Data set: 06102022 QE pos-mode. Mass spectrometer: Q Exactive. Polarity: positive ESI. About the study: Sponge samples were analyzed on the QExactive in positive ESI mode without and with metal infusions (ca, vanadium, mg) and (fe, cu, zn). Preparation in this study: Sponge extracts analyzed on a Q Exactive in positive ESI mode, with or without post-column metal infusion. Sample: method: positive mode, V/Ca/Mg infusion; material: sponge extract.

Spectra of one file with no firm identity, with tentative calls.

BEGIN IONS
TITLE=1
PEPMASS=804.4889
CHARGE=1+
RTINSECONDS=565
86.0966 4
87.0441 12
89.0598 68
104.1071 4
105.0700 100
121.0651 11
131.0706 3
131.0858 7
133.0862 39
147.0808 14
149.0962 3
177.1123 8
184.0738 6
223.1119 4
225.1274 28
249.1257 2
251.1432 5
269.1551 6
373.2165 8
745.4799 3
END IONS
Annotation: Likely formula C44H66O12 ([M+NH4]+, ion C44H70NO12+). Estimated probability 0.71.
Fragment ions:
373.2165 C26H29O2+
251.1432 C18H19O+
225.1274 C16H17O+
147.0808 C10H11O+
131.0858 C10H11+
121.0651 C8H9O+
105.0700 C8H9+
87.0441 C4H7O2+

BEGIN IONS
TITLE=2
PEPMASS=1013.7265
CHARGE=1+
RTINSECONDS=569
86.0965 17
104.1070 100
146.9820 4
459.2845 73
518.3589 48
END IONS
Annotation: A weak lead: LPC O-17:0, C25H54NO6P, [2M+Na]+. Another ion of the same compound would help confirm this. Estimated probability 0.69.
Fragment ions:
518.3589 C25H54NNaO6P+
104.1070 C5H14NO+
86.0965 C5H12N+

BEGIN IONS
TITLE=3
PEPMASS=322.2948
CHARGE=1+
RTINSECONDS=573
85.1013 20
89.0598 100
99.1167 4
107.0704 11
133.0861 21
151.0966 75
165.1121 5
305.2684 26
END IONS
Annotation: Tentatively 2-[2-(2-undecoxyethoxy)ethoxy]ethanol, CCCCCCCCCCCOCCOCCOCCO or a related isomer (C17H36O4, [M+NH4]+). Class: Organooxygen compounds. Estimated probability 0.69.
Structure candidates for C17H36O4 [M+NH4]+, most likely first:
2-[2-(2-undecoxyethoxy)ethoxy]ethanol, CCCCCCCCCCCOCCOCCOCCO, p=0.69
2-[2-[2-(9-methyldecoxy)ethoxy]ethoxy]ethanol, CC(C)CCCCCCCCOCCOCCOCCO, p=0.07
other, p=0.24
Fragment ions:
305.2684 C17H37O4+
165.1121 C7H17O4+
151.0966 C6H15O4+
107.0704 C4H11O3+
85.1013 C6H13+

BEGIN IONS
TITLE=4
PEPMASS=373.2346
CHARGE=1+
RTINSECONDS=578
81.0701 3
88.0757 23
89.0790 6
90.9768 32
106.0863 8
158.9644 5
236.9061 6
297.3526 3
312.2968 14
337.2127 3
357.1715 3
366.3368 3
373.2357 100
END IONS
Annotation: Small ions: 106.0863 C4H12NO2+, 88.0757 C4H10NO+, 81.0701 C6H9+. No formula scored well. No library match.

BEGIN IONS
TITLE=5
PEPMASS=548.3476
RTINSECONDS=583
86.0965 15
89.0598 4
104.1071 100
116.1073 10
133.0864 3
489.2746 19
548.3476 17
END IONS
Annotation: A weak lead: LPC O-18:0, C26H56NO6P, [M+K]+. Another ion of the same compound would help confirm this. Estimated probability 0.70.
Fragment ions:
548.3476 precursor
489.2746 C23H47KO6P+
116.1073 C6H14NO+
104.1071 C5H14NO+
86.0965 C5H12N+

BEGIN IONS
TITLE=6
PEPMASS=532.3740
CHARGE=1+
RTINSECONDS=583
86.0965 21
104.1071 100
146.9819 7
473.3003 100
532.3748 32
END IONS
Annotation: Probably LPC O-18:0, C26H56NO6P, as [M+Na]+. Estimated probability 0.84.
Fragment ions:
532.3748 precursor
473.3003 C23H47NaO6P+
146.9819 C2H5NaO4P+
104.1071 C5H14NO+
86.0965 C5H12N+

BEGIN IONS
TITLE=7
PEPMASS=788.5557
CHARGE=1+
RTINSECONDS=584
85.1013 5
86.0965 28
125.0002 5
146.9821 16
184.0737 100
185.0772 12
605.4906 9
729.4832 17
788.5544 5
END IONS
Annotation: Ion formula probably C44H80NNaO7P+. Class: Glycerophospholipids. Estimated probability 0.89.
Fragment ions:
788.5544 precursor
729.4832 C41H71NaO7P+
146.9821 C2H5NaO4P+
86.0965 C5H12N+
85.1013 C6H13+

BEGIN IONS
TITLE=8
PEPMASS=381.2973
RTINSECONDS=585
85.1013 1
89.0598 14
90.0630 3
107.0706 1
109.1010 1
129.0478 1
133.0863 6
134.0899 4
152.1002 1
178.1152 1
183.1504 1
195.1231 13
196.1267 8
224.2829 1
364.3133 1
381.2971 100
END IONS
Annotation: Likely formula C21H42O4 ([M+Na]+, ion C21H42NaO4+).

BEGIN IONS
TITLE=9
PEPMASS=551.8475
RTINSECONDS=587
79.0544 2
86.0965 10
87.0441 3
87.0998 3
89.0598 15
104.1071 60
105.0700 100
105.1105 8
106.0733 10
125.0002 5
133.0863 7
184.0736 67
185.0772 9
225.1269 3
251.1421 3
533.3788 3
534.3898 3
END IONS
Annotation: Small ions: 133.0863 C6H13O3+, 105.0700 C8H9+, 104.1071 C5H14NO+, 89.0598 C4H9O2+, 86.0965 C5H12N+. Possible markers: 104.1071 (choline), 89.0598 (polyethylene glycol unit). No formula scored well. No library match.

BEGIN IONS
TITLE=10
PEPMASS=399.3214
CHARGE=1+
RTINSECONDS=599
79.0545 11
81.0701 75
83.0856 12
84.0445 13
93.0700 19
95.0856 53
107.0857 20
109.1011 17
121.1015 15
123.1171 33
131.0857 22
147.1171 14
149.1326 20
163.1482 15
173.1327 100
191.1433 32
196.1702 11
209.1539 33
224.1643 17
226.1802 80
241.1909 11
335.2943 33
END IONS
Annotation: Ion formula probably C22H43N2O4+. A better scan would help confirm this. Estimated probability 0.71.
Fragment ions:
241.1909 C13H25N2O2+
226.1802 C13H24NO2+
224.1643 C13H22NO2+
209.1539 C13H21O2+
196.1702 C12H22NO+
191.1433 C13H19O+
173.1327 C13H17+
163.1482 C12H19+
149.1326 C11H17+
147.1171 C11H15+
131.0857 C10H11+
123.1171 C9H15+
121.1015 C9H13+
109.1011 C8H13+
107.0857 C8H11+
95.0856 C7H11+
93.0700 C7H9+
84.0445 C4H6NO+
83.0856 C6H11+
81.0701 C6H9+
79.0545 C6H7+

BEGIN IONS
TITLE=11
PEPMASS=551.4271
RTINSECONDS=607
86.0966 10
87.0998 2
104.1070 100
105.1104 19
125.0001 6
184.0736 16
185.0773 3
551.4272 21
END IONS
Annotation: Probably LPC O-21:1, C29H60NO6P, as [M+H]+. What was isolated is the M+1 isotope of that ion. Estimated probability 0.72.

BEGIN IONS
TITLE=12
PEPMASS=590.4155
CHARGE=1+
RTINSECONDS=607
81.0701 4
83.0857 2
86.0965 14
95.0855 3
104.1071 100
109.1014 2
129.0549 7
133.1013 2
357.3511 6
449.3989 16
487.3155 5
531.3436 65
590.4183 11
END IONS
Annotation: Ion formula probably C31H61NO7P+. A better scan would help confirm this. Estimated probability 0.57.
Fragment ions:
590.4183 precursor
449.3989 C29H53O3+
357.3511 C26H45+
129.0549 C6H9O3+
104.1071 C5H14NO+
86.0965 C5H12N+

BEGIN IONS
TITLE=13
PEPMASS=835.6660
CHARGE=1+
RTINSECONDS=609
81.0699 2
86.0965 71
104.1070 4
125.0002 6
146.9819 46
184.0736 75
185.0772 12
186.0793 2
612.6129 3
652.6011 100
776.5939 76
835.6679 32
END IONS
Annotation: Likely formula C47H93N2O6P ([M+Na]+, ion C47H93N2NaO6P+). Class: Sphingolipids. Estimated probability 0.90.
Fragment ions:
835.6679 precursor
776.5939 C44H84NNaO6P+
652.6011 C42H79NNaO2+
146.9819 C2H5NaO4P+
86.0965 C5H12N+

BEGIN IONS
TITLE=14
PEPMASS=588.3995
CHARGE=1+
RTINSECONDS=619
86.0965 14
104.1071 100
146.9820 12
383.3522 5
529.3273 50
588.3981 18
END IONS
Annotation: A weak lead: LPC 21:0, C29H60NO7P, [M+Na]+. Estimated probability 0.68.
Fragment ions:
588.3981 precursor
529.3273 C26H51NaO7P+
383.3522 C24H47O3+
146.9820 C2H5NaO4P+
104.1071 C5H14NO+
86.0965 C5H12N+

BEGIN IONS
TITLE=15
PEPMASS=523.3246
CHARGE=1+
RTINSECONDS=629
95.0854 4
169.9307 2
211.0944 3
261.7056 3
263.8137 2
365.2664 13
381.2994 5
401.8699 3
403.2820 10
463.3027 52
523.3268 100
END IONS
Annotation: Likely formula C27H48O8 ([M+Na]+, ion C27H48NaO8+). Estimated probability 0.97.
Structure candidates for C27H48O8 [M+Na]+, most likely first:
2,3-diacetyloxypropyl 12-acetyloxyoctadecanoate, CCCCCCC(CCCCCCCCCCC(=O)OCC(COC(C)=O)OC(C)=O)OC(C)=O, p=0.30
1,3-diacetyloxypropan-2-yl 12-acetyloxyoctadecanoate, CCCCCCC(CCCCCCCCCCC(=O)OC(COC(C)=O)COC(C)=O)OC(C)=O, p=0.13
CCCCCCCC(CCCCCCCCCC(=O)OCC(COC(C)=O)OC(C)=O)OC(C)=O, p=0.10
2,3-diacetyloxypropyl 10-acetyloxyoctadecanoate, CCCCCCCCC(CCCCCCCCC(=O)OCC(COC(C)=O)OC(C)=O)OC(C)=O, p=0.05
2,3-diacetyloxypropyl 3-acetyloxyoctadecanoate, CCCCCCCCCCCCCCCC(CC(=O)OCC(COC(C)=O)OC(C)=O)OC(C)=O, p=0.04
other, p=0.38
Fragment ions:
523.3268 precursor
463.3027 C25H44NaO6+
403.2820 C23H40NaO4+
381.2994 C23H41O4+
365.2664 C20H38NaO4+
211.0944 C9H16NaO4+
95.0854 C7H11+

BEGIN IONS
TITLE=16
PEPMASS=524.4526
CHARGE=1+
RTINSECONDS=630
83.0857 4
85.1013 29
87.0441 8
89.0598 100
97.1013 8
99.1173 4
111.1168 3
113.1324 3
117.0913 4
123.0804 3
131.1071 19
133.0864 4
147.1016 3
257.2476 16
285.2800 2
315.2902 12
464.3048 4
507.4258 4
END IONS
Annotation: Tentatively CCCCCCCCCCCCOCC(C)OCC(C)OCC(C)OCC(C)OCCOCCO or a related isomer (C28H58O7, [M+NH4]+). Class: Organooxygen compounds. Estimated probability 0.50.
Fragment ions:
507.4258 C28H59O7+
257.2476 C16H33O2+
131.1071 C7H15O2+
97.1013 C7H13+
87.0441 C4H7O2+
85.1013 C6H13+

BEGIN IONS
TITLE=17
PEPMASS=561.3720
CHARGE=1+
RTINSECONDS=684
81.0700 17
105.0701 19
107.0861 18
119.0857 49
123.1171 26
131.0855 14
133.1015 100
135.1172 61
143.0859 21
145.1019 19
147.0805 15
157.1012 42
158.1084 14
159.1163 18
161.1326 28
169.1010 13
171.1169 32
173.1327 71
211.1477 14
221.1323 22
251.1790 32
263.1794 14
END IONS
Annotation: Ion formula probably C40H49O2+. Estimated probability 0.54.
Fragment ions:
263.1794 C20H23+
251.1790 C19H23+
221.1323 C17H17+
211.1477 C16H19+
173.1327 C13H17+
171.1169 C13H15+
169.1010 C13H13+
161.1326 C12H17+
159.1163 C12H15+
158.1084 C12H14+•
157.1012 C12H13+
147.0805 C10H11O+
145.1019 C11H13+
143.0859 C11H11+
135.1172 C10H15+
133.1015 C10H13+
131.0855 C10H11+
123.1171 C9H15+
119.0857 C9H11+
107.0861 C8H11+
105.0701 C8H9+
81.0700 C6H9+

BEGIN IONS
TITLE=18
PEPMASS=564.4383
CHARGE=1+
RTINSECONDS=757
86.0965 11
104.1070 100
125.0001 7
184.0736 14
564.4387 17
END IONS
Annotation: Likely formula C30H62NO6P ([M+H]+, ion C30H63NO6P+). Class: Glycerophospholipids. Estimated probability 0.94.
Fragment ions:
564.4387 precursor
184.0736 C5H15NO4P+
125.0001 C2H6O4P+
104.1070 C5H14NO+
86.0965 C5H12N+

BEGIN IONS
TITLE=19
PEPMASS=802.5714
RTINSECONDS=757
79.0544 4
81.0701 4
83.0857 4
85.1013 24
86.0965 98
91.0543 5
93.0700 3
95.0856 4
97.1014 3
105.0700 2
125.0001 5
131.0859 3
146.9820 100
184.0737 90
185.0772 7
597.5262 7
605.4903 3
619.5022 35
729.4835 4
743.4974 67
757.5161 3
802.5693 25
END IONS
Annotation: Ion formula probably C45H82NNaO7P+. Class: Glycerophospholipids. Estimated probability 0.80.
Fragment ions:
802.5693 precursor
743.4974 C42H73NaO7P+
597.5262 C40H69O3+
146.9820 C2H5NaO4P+
95.0856 C7H11+
91.0543 C7H7+
86.0965 C5H12N+
85.1013 C6H13+
83.0857 C6H11+

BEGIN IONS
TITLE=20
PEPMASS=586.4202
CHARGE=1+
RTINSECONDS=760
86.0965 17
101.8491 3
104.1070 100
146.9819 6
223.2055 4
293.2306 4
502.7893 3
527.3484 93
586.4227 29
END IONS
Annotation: Probably LPC O-22:1, C30H62NO6P, as [M+Na]+. Estimated probability 0.87.
Fragment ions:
586.4227 precursor
527.3484 C27H53NaO6P+
223.2055 C15H27O+
146.9819 C2H5NaO4P+
104.1070 C5H14NO+
86.0965 C5H12N+

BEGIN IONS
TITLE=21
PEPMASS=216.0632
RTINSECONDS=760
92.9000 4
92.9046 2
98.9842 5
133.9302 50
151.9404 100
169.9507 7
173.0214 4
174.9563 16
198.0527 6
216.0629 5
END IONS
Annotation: Ion formula probably C5H15NO6P+. This spectrum alone may not be enough to confirm it. Some main peaks are unassigned, so the spectrum may be mixed.

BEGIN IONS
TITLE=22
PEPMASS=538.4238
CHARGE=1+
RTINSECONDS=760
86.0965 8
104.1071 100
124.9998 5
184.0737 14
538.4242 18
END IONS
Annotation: Likely formula C28H60NO6P ([M+H]+, ion C28H61NO6P+). Class: Glycerophospholipids. Estimated probability 0.87.
Fragment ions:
538.4242 precursor
184.0737 C5H15NO4P+
124.9998 C2H6O4P+
104.1071 C5H14NO+
86.0965 C5H12N+
